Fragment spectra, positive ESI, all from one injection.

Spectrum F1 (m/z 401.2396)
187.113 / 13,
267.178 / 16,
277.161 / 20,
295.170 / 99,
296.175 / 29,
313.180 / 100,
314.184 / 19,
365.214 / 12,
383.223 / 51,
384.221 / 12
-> Likely calcium adduct ion: CaC18H39N3O2S+. Eluted at 10.0 min.

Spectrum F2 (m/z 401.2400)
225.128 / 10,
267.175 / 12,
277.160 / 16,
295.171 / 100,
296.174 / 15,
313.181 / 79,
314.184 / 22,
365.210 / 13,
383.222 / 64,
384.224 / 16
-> Likely calcium adduct ion: CaC18H39N3O2S+. Eluted at 10.0 min.

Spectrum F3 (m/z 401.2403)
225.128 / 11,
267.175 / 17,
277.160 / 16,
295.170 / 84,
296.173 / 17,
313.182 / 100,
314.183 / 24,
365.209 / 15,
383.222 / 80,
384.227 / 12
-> Likely calcium adduct ion: CaC18H39N3O2S+. Eluted at 10.0 min.

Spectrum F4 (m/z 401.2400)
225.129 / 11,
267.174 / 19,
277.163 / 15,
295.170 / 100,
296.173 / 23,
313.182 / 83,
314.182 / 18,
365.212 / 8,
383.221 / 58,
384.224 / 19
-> Likely calcium adduct ion: CaC18H39N3O2S+. Eluted at 10.0 min.

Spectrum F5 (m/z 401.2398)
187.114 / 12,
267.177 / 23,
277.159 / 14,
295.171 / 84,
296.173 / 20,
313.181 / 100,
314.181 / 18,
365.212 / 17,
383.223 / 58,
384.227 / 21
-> Likely calcium adduct ion: CaC18H39N3O2S+. Eluted at 10.0 min.

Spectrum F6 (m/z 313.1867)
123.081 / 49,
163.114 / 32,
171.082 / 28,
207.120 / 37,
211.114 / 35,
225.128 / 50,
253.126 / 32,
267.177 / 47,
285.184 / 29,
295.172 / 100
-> Candidate ion formulas, none certain: C17H29O3S+, score 0.22. Eluted at 10.1 min.

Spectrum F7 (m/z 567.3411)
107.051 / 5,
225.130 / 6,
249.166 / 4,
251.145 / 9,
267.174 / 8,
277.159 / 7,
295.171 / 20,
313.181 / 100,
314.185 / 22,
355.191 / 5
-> Candidate ion formulas, none certain: C31H52O7P+, score 0.11. Eluted at 10.1 min.

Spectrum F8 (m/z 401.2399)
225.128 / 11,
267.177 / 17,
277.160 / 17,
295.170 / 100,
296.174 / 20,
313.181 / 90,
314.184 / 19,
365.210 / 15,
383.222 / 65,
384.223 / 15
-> Likely calcium adduct ion: CaC18H39N3O2S+. Eluted at 10.1 min.

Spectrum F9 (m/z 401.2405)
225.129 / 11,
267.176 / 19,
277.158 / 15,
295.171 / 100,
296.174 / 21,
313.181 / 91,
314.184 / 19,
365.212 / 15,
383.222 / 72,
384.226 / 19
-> Likely calcium adduct ion: CaC18H39N3O2S+. Eluted at 10.1 min.

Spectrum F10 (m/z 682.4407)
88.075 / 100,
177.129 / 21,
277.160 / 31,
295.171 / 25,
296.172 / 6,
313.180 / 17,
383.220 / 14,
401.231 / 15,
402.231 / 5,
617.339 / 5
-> By mass alone: 88.075 C4H10NO+. Candidate ion formulas, none certain: C37H65NO8P+, score 0.23. Eluted at 10.1 min.

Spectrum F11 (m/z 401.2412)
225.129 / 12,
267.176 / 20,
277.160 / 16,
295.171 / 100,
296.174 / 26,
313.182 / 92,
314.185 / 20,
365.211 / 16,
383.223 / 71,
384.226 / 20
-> Likely calcium adduct ion: CaC18H39N3O2S+. Eluted at 10.2 min.

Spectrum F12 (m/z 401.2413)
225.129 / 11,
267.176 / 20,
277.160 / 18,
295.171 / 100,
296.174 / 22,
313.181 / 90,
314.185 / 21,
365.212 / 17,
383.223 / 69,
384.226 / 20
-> Likely calcium adduct ion: CaC18H39N3O2S+. Eluted at 10.2 min.

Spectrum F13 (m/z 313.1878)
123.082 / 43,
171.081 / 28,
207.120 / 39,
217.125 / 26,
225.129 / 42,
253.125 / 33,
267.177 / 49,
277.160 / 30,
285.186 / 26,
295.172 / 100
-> Unassigned. Eluted at 10.3 min.

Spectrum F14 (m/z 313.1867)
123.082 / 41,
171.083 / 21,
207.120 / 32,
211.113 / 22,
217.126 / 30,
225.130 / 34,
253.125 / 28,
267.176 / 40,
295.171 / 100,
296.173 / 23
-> Candidate ion formulas, none certain: C17H29O3S+, score 0.19. Eluted at 10.4 min.

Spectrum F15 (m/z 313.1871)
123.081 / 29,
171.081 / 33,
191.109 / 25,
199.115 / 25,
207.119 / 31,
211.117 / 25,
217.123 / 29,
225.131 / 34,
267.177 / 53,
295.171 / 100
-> No annotation. Eluted at 10.4 min.

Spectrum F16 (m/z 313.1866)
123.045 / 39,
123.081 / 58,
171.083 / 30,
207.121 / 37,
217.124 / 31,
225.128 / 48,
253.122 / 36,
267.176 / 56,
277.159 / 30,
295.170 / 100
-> Candidate ion formulas, none certain: C17H29O3S+, score 0.16. Eluted at 10.5 min.

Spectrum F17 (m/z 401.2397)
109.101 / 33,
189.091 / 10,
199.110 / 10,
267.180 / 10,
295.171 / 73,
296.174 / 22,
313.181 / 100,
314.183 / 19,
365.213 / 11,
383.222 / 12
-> Likely calcium adduct ion: CaC18H39N3O2S+. Eluted at 10.5 min.

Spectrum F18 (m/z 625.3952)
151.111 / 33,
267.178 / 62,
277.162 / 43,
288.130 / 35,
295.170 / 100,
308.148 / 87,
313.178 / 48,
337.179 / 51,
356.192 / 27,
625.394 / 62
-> No annotation. Eluted at 10.5 min.

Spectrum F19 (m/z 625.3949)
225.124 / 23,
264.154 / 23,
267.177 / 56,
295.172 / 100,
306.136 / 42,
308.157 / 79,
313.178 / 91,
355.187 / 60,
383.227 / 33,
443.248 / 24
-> Not annotated. Eluted at 10.5 min.

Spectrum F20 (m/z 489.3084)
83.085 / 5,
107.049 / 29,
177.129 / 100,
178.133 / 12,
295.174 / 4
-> Candidate ion formulas, none certain: C25H45O9+, score 0.19. Eluted at 10.5 min.

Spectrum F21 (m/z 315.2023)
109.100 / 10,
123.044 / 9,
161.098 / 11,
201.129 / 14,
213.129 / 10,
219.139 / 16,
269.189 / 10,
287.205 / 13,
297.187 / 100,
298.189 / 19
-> Losses from the precursor: CO to 287.205. Eluted at 10.7 min.

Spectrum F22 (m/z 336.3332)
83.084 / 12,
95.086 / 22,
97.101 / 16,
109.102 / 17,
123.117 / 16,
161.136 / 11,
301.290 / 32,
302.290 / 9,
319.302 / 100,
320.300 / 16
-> By mass alone: 123.117 C9H15+, 109.102 C8H13+, 97.101 C7H13+, 95.086 C7H11+, 83.084 C6H11+. Eluted at 10.8 min.

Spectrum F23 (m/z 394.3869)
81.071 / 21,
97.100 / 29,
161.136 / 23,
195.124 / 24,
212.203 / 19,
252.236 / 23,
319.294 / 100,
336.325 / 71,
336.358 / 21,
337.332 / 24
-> By mass alone: 97.100 C7H13+, 81.071 C6H9+. Eluted at 10.8 min.

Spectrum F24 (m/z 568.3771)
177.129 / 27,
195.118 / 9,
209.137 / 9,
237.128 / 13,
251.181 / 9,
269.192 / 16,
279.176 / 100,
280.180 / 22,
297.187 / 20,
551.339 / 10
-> Candidate ion formulas, none certain: C31H55NO6P+, score 0.24. Eluted at 10.9 min.

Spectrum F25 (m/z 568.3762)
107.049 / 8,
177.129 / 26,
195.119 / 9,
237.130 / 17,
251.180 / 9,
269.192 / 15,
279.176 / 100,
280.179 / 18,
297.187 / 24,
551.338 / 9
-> Candidate ion formulas, none certain: C31H55NO6P+, score 0.40. Eluted at 10.9 min.

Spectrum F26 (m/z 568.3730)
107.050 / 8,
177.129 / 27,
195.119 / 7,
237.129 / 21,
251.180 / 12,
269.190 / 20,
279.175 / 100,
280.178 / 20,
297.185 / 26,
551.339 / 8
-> Candidate ion formulas, none certain: C31H55NO6P+, score 0.25. Eluted at 10.9 min.

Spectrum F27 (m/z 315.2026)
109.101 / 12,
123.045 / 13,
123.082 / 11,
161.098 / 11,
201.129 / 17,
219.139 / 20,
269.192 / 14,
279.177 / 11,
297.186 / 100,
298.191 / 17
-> By mass alone: 123.082 C8H11O+. Eluted at 11.0 min.

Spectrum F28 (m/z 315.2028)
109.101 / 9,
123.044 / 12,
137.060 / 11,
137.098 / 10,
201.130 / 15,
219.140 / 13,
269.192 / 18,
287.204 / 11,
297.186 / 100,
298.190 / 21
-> By mass alone: 137.098 C9H13O+. Eluted at 11.0 min.

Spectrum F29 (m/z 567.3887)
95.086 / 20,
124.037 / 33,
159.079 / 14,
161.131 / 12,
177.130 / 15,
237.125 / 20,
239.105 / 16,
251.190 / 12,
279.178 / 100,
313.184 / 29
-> No confident match or formula. Eluted at 11.0 min.

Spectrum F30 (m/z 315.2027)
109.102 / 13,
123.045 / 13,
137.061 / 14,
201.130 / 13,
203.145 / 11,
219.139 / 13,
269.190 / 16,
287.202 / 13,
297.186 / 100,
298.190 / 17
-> By mass alone: 109.102 C8H13+. Eluted at 11.0 min.

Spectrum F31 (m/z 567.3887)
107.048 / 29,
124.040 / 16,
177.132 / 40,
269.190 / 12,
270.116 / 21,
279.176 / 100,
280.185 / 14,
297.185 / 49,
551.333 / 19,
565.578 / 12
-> Not annotated. Eluted at 11.1 min.

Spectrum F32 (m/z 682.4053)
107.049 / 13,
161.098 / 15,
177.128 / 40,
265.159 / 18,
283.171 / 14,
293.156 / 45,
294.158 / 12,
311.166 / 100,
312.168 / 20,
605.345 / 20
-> Candidate ion formulas, none certain: C36H61NO9P+, score 0.24. Eluted at 11.2 min.

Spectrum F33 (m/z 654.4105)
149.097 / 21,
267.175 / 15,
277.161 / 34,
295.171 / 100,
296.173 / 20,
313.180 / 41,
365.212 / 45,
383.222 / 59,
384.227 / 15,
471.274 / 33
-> Candidate ion formulas, none certain: C35H61NO8P+, score 0.10. Eluted at 11.2 min.

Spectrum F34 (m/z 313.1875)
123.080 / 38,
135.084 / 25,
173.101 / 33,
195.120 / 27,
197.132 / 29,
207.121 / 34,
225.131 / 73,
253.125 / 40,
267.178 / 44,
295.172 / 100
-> Candidate ion formulas, none certain: C13H29O8+, score 0.14. Eluted at 11.3 min.

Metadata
Organism: Euphorbia amygdaloides
Mass spectrometer: Maxis II q-TOF
Preparation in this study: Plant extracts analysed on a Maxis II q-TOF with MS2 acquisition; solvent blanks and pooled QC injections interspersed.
This injection: material: stem
Data set: Various plant parts
Keywords: Euphorbia, LC-MS
Repository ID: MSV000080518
